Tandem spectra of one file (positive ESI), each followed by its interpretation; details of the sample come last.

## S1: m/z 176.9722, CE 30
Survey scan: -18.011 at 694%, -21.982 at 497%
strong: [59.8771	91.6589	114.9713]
Reads as inorganic or metal-containing ion. A better scan would help confirm this. (p = 0.78). tR 4.8 min.

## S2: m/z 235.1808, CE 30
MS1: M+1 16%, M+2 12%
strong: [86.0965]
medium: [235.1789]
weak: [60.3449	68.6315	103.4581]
Ion C14H23N2O+, likely [M+H]+ of C14H22N2O; structure open. A better scan would help confirm this. (p = 0.92). tR 4.7 min.
Peaks: 86.0965 C5H12N+ (C9H11NO lost); 235.1789 C14H23N2O+ precursor

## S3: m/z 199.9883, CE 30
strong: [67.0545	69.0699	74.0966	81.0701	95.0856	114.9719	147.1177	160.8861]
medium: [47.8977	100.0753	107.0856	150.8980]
Reads as iron adduct ion (FeC5H8N2O3+). A better scan would help confirm this. (p = 0.93) The spectrum may be mixed. tR 4.8 min.

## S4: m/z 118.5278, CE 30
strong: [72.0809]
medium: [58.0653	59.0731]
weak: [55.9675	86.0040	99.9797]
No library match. No formula scored well. The spectrum may be mixed. tR 4.9 min.

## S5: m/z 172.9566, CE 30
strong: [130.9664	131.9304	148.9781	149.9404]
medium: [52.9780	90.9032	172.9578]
Reads as inorganic or metal-containing ion. (p = 0.80) The spectrum may be mixed. tR 4.8 min.

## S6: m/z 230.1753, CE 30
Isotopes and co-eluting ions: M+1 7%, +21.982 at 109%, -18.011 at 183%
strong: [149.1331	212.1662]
Best ion formula, uncertain: C12H24NO3+. tR 4.7 min.

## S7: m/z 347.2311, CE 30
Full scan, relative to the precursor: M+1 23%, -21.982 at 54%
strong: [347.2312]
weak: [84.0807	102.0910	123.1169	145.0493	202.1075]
Best ion formula, uncertain: C18H32N2NaO3+. This ion alone may not settle the call. (p = 0.74). tR 4.7 min.
Peaks: 84.0807 C5H10N+; 102.0910 C5H12NO+; 123.1169 C9H15+; 145.0493 C7H8NNaO+•; 202.1075 C10H15N2NaO+•; 347.2312 C18H32N2NaO3+ precursor

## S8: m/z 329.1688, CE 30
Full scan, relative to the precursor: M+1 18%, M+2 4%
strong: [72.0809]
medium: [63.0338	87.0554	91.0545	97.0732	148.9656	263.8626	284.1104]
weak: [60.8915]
Ion C19H25N2OS+, likely [M+H]+ of C19H24N2OS; structure open. (p = 0.84). tR 4.9 min.
Peaks: 72.0809 C4H10N+; 87.0554 C3H7N2O+; 91.0545 C7H7+; 284.1104 C17H18NOS+ (C2H7N lost)

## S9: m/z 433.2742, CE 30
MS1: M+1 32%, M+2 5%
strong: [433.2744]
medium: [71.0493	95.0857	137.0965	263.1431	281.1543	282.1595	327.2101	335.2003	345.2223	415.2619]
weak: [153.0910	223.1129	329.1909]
Best ion formula, uncertain: C29H37O3+. (p = 0.73). tR 4.7 min.
Peaks: 71.0493 C4H7O+; 95.0857 C7H11+; 137.0965 C9H13O+; 153.0910 C9H13O2+; 223.1129 C16H15O+; 263.1431 C19H19O+ (C10H18O2 lost); 281.1543 C19H21O2+ (C10H16O lost); 329.1909 C24H25O+ (C5H12O2 lost); 335.2003 C23H27O2+ (C6H10O lost); 345.2223 C25H29O+ (C4H8O2 lost); 433.2744 C29H37O3+ precursor

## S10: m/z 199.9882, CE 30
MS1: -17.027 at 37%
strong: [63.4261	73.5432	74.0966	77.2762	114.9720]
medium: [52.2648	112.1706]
Reads as inorganic or metal-containing ion. A better scan would help confirm this. (p = 0.78). tR 4.7 min.

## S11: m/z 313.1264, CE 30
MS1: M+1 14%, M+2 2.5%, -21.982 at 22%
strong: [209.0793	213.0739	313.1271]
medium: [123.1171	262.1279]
Best ion formula, uncertain: C13H22NaO7+. (p = 0.90). tR 4.8 min.
Structure candidates for C13H22O7 [M+Na]+, most likely first: COC(=O)CC(C)OC(=O)CC(C)OC(=O)CC(C)O 0.28; something else 0.72
Peaks: 123.1171 C9H15+ (C4H7NaO7 lost); 209.0793 C9H14NaO4+ (C4H8O3 lost); 213.0739 C8H14NaO5+ (C5H8O2 lost); 313.1271 C13H22NaO7+ precursor

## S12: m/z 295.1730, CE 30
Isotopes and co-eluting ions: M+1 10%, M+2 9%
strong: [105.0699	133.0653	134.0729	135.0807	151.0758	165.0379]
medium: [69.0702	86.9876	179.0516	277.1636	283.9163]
Best ion formula, uncertain: C17H27O2S+. (p = 0.79). tR 4.7 min.
Peaks: 69.0702 C5H9+; 105.0699 C8H9+ (C9H18O2S lost); 133.0653 C9H9O+ (C8H18OS lost); 134.0729 C9H10O+•; 135.0807 C9H11O+ (C8H16OS lost); 151.0758 C9H11O2+ (C8H16S lost); 165.0379 C9H9OS+ (C8H18O lost)

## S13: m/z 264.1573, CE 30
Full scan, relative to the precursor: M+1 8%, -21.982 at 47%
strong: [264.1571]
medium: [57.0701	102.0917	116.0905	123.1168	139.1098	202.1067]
Best ion formula, uncertain: C13H23NNaO3+. This ion alone may not settle the call. (p = 0.87). tR 4.7 min.
Peaks: 57.0701 C4H9+; 102.0917 C5H12NO+ (C8H11NaO2 lost); 123.1168 C9H15+ (C4H8NNaO3 lost); 139.1098 C7H16NaO+ (C6H7NO2 lost); 264.1571 C13H23NNaO3+ precursor

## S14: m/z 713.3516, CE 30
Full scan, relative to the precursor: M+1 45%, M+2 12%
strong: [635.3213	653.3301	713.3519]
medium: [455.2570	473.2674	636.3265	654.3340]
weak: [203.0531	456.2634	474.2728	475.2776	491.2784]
Ion C37H54NaO12+, likely [M+Na]+ of C37H54O12; structure open. (p = 0.73). tR 4.7 min.
Peaks: 455.2570 C29H36NaO3+; 473.2674 C29H38NaO4+; 491.2784 C29H40NaO5+; 653.3301 C35H50NaO10+ (C2H4O2 lost); 713.3519 C37H54NaO12+ precursor

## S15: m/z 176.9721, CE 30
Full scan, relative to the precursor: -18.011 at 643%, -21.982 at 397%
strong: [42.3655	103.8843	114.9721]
Reads as inorganic or metal-containing ion. A better scan would help confirm this. (p = 0.78). tR 4.7 min.

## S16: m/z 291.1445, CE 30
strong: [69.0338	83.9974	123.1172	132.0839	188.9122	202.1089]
Best ion formula, uncertain: C13H23O7+. A better scan would help confirm this. Some main peaks are unassigned, so the spectrum may be mixed. The spectrum may be mixed. tR 4.8 min.

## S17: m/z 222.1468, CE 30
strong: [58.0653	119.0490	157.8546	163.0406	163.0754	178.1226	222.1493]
Best ion formula, uncertain: C11H21NNaO2+. The spectrum may be mixed. tR 4.8 min.

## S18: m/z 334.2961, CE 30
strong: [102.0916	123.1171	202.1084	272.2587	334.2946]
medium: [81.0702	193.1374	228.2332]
Tentatively 2-[2-[decyl-[2-(2-hydroxyethoxy)ethyl]amino]ethoxy]ethanol, CCCCCCCCCCN(CCOCCO)CCOCCO or a related isomer (C18H39NO4, [M+H]+). A better scan would help confirm this. (p = 0.69) The spectrum may be mixed. tR 4.8 min.
Structure candidates for C18H39NO4 [M+H]+, most likely first: 2-[2-[decyl-[2-(2-hydroxyethoxy)ethyl]amino]ethoxy]ethanol, CCCCCCCCCCN(CCOCCO)CCOCCO 0.69; something else 0.31
Peaks: 81.0702 C6H9+; 102.0916 C5H12NO+; 123.1171 C9H15+; 228.2332 C14H30NO+ (C4H10O3 lost); 272.2587 C16H34NO2+ (C2H6O2 lost); 334.2946 C18H40NO4+ precursor

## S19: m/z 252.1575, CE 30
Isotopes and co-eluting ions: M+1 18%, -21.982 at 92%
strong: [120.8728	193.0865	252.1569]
Best ion formula, uncertain: C12H23NNaO3+. This ion alone may not settle the call. Some main peaks are unassigned, so the spectrum may be mixed. tR 4.7 min.

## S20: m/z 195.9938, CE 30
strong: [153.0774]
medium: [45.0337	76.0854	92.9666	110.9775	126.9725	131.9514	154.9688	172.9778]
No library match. No formula scored well. tR 4.8 min.

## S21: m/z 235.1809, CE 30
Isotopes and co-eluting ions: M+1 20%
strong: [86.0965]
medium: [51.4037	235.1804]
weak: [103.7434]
Ion C14H23N2O+, likely [M+H]+ of C14H22N2O; structure open. A better scan would help confirm this. (p = 0.81). tR 4.9 min.
Peaks: 86.0965 C5H12N+ (C9H11NO lost); 235.1804 C14H23N2O+ precursor

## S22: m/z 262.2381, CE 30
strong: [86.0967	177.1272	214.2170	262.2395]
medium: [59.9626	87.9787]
Composition C14H32NO3+; not identified further. A better scan would help confirm this. The spectrum may be mixed. tR 4.8 min.

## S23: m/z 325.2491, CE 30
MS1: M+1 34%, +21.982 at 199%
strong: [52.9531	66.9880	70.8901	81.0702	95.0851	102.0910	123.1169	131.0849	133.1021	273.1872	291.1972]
Best ion formula, uncertain: C18H33N2O3+. A better scan would help confirm this. (p = 0.74). tR 4.7 min.
Peaks: 81.0702 C6H9+; 95.0851 C7H11+; 102.0910 C5H12NO+; 123.1169 C9H15+; 131.0849 C10H11+ (C8H22N2O3 lost); 133.1021 C10H13+ (C8H20N2O3 lost)

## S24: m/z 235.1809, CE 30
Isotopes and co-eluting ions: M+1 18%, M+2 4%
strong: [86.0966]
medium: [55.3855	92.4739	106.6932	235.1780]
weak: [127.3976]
Ion C14H23N2O+, likely [M+H]+ of C14H22N2O; structure open. A better scan would help confirm this. (p = 0.80). tR 4.8 min.
Peaks: 86.0966 C5H12N+ (C9H11NO lost)

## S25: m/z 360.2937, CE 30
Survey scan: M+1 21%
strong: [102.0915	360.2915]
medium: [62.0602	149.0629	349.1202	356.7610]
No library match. Candidate ion formulas, none certain: C20H42NO2S+ 0.19. Low-mass fragments fit 102.0915 C5H12NO+, 62.0602 C2H8NO+. tR 4.9 min.

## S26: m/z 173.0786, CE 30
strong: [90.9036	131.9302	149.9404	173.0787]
Reads as inorganic or metal-containing ion. (p = 0.80) The spectrum may be mixed. tR 4.9 min.

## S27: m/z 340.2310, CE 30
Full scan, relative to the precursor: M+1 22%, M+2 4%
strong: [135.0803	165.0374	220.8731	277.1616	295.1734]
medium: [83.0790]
Best ion formula, uncertain: C19H34NO2S+. (p = 0.83). tR 4.7 min.
Structure candidates for C19H33NO2S [M+H]+, most likely first: CCCCCCCSc1cc(OC)c(CCN(C)C)cc1OC 0.20; something else 0.80
Peaks: 135.0803 C9H11O+; 165.0374 C9H9OS+ (C10H25NO lost); 277.1616 C17H25OS+ (C2H9NO lost); 295.1734 C17H27O2S+ (C2H7N lost)

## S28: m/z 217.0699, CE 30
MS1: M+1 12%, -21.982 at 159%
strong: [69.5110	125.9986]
Composition C8H10N4NaO2+; not identified further. This ion alone may not settle the call. tR 4.8 min.

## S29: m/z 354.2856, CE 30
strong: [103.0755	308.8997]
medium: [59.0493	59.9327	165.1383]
Best ion formula, uncertain: C17H40NO6+. A better scan would help confirm this. (p = 0.73) The spectrum may be mixed. tR 4.9 min.
Structure candidates for C17H36O6 [M+NH4]+, most likely first: CCCCOCCOCCOCOCCOCCOCCCC 0.13; CCCCCCOCCOCCOCCOCCOCCOC 0.04; something else 0.83
Peaks: 59.0493 C3H7O+; 103.0755 C5H11O2+

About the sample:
Source: Staphylococcus xylosus
Acquired on: Thermo Orbitrap Exploris 120
Treatment: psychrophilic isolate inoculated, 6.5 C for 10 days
Strain: isolate E63
Group: psychrophile
Method: positive ion mode
Material: sterilized milk culture
Run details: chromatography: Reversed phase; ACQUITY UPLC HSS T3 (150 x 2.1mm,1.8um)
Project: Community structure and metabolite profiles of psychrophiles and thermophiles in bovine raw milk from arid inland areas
